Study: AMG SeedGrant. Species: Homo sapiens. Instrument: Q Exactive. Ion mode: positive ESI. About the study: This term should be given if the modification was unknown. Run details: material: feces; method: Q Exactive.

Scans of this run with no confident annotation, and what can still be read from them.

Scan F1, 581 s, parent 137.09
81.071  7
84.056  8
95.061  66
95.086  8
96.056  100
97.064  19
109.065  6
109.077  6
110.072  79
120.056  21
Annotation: Not annotated.

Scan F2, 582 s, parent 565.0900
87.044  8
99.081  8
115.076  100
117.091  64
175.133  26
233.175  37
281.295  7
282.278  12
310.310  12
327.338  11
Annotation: Low-mass fragments fit 117.091 C6H13O2+, 115.076 C6H11O2+, 99.081 C6H11O+, 87.044 C4H7O2+.

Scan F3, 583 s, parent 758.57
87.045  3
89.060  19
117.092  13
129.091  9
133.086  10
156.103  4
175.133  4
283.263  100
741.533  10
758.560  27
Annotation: Low-mass fragments fit 129.091 C7H13O2+, 117.092 C6H13O2+, 89.060 C4H9O2+. Often a marker: 89.060 (polyethylene glycol unit); isomers are possible.

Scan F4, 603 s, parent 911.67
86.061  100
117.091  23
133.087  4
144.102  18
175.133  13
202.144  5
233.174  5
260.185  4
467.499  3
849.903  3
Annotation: Low-mass fragments fit 117.091 C6H13O2+, 86.061 C4H8NO+.

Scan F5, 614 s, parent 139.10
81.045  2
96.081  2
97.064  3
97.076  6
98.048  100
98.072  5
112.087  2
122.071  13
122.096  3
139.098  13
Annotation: Low-mass fragments fit 122.071 C6H8N3+, 97.076 C5H9N2+.

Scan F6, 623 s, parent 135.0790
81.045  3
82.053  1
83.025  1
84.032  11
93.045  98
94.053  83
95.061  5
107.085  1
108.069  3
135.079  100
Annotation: Low-mass fragments fit 95.061 C5H7N2+, 93.045 C5H5N2+.

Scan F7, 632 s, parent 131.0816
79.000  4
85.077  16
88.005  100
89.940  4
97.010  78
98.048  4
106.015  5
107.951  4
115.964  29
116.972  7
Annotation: Low-mass fragments fit 85.077 C4H9N2+.

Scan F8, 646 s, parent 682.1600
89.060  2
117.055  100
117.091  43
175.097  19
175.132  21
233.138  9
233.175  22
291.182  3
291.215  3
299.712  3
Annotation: Low-mass fragments fit 117.091 C6H13O2+, 117.055 C5H9O3+.

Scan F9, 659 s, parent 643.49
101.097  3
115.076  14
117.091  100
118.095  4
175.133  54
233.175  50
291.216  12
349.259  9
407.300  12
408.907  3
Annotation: Low-mass fragments fit 117.091 C6H13O2+, 115.076 C6H11O2+.

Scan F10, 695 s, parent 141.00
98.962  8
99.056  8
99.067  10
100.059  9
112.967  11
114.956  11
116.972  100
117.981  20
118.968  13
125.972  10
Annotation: Likely inorganic or metal-containing ion.

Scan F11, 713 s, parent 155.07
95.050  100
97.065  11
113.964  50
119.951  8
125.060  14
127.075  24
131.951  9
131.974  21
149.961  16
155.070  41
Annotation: Low-mass fragments fit 127.075 C7H11O2+, 125.060 C7H9O2+, 97.065 C6H9O+, 95.050 C6H7O+.

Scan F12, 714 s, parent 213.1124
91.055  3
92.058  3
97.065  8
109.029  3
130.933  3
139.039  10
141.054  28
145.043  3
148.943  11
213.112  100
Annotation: Low-mass fragments fit 109.029 C6H5O2+, 97.065 C6H9O+.

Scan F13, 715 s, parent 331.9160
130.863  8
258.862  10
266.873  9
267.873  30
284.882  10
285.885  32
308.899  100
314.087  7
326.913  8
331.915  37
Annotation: Likely inorganic or metal-containing ion.

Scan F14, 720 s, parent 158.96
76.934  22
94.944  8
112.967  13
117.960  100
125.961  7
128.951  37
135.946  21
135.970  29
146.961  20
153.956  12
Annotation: Likely inorganic or metal-containing ion.
